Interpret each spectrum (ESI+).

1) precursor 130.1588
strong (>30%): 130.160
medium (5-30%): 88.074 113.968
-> Ion formula C8H20N+; adduct and structure open. A better scan would help confirm this. Observed at 67 s.

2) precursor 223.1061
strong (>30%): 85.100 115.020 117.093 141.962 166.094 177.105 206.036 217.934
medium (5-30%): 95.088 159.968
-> Tentative composition C11H15N2O3+. A better scan would help confirm this. Much of the strong signal is not assigned to this ion. Observed at 75 s.

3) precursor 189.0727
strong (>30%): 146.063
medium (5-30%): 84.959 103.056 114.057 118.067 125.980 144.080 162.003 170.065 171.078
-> Fragments with one fitting formula: 114.057 C5H8NO2+. Observed at 78 s.

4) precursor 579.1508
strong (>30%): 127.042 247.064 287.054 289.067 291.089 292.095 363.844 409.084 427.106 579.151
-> Tentative composition C30H27O12+. Likely class: Flavonoids. Observed at 122 s.
Candidates for C30H26O12 [M+H]+, with the chance of each: Oc1ccc(C2Oc3c(c(O)cc(O)c3-c3c(O)cc(O)c4c3OC(c3ccc(O)c(O)c3)C(O)C4)CC2O)cc1O (0.08); Oc1cc(O)c2c(c1)OC(c1ccc(Oc3c(O)cc(O)c4c3OC(c3ccc(O)c(O)c3)C(O)C4)c(O)c1)C(O)C2 (0.08); Oc1ccc(C2Oc3cc(O)c(-c4c(O)cc(O)c5c4OC(c4ccc(O)c(O)c4)C(O)C5)c(O)c3CC2O)cc1O (0.04); something else (0.80)
Assigned peaks: 247.064 C6H15O10+; 287.054 C15H11O6+; 291.089 C15H15O6+; 427.106 C22H19O9+ (C8H8O3 lost); 579.151 C30H27O12+ precursor

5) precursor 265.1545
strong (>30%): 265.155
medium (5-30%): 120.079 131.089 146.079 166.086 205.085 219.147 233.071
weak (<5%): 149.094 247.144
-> Tentative formulas, best first: C14H21N2O3+, score 0.89. If right, neutral C14H20N2O3, [M+H]+. Under C14H21N2O3+: peaks explained: 247.144 C14H19N2O2+, 219.147 C13H19N2O+, 205.085 C12H13O3+, 166.086 C9H12NO2+, 149.094 C5H13N2O3+, 146.079 C6H12NO3+. Losses from the precursor: H2O to 247.144, CH2O2 to 219.147. Observed at 130 s.

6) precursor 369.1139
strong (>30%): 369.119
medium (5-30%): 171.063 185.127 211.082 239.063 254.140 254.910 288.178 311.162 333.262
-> Tentative composition C15H22NaO9+. This ion alone may not settle the call. Observed at 132 s.

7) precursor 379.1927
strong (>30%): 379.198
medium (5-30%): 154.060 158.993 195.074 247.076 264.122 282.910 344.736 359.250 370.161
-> Tentative composition C15H32NaO9+. This ion alone may not settle the call. Observed at 134 s.

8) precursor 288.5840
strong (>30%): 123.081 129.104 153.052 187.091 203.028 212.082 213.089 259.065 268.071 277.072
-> Not annotated. Observed at 136 s.

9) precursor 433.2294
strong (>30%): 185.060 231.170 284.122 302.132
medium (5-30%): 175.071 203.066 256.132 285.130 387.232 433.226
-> Ion C18H33N4O8+, likely [M+H]+ of C18H32N4O8; structure open. A better scan would help confirm this. Observed at 140 s.
Assigned peaks: 175.071 C6H11N2O4+; 185.060 C12H9O2+; 203.066 C7H11N2O5+; 231.170 C11H23N2O3+; 302.132 C12H20N3O6+ (C6H13NO2 lost); 433.226 C18H33N4O8+ precursor

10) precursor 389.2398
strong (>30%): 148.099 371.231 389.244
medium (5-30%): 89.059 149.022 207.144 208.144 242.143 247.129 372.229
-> Tentative formulas, best first: C17H33N4O6+, score 0.36. Losses from the precursor: H2O to 371.231. Fragments with one fitting formula: 89.059 C4H9O2+. Observed at 145 s.

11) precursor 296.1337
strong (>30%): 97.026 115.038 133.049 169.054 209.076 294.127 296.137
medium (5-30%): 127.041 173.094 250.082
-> Unknown. Observed at 153 s.

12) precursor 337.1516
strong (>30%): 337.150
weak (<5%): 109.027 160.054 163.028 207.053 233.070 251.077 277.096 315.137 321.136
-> Unassigned. Observed at 164 s.

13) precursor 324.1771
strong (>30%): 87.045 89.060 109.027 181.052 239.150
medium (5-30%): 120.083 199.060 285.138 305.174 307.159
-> Fragments with one fitting formula: 89.060 C4H9O2+, 87.045 C4H7O2+. Commonly read as 89.060 (polyethylene glycol unit), though other structures fit. Observed at 168 s.

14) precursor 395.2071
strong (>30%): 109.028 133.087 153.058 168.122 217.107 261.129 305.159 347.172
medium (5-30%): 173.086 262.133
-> Unassigned. Observed at 177 s.

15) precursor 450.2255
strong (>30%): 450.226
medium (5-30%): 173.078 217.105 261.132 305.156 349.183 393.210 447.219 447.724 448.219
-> Not annotated. Observed at 182 s.

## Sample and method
Source: Homo sapiens
Instrument: maXis
Preparation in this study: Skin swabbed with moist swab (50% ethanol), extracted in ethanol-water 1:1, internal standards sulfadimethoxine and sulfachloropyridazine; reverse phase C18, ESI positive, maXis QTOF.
Extract: ethanol-water 1:1
Method: C18 reverse phase, ESI positive, maXis
Material: facial skin swab
Clinical group: healthy
Dataset: Shiseido skin samples
MassIVE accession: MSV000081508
